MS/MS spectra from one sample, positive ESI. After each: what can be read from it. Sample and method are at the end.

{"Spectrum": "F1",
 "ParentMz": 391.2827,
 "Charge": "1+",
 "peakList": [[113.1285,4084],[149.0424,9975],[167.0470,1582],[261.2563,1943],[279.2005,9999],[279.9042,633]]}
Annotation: Likely formula C24H38O4 ([M+H]+, ion C24H39O4+). Much of the strong signal is not assigned to this ion. Elutes at 64.6 min.

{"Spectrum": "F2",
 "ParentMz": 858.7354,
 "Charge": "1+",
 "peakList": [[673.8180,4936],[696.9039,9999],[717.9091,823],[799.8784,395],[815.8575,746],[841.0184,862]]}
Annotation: Tentative composition C50H100NO9+. Much of the strong signal is not assigned to this ion. Elutes at 64.7 min.

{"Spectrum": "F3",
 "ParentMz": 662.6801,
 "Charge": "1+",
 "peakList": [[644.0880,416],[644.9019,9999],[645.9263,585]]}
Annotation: Likely inorganic or metal-containing ion. A better scan would help confirm this. Elutes at 64.6 min.

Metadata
Organism or sample type: Homo sapiens
Instrument: LTQ Orbitrap Velos
Preparation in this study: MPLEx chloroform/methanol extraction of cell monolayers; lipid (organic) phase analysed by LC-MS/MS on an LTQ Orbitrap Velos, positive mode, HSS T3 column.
Treatment: icMERS-CoV infection
Method: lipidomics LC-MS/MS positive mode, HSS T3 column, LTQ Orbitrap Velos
Material: primary human airway epithelial cells
Time: 12 h
Dataset: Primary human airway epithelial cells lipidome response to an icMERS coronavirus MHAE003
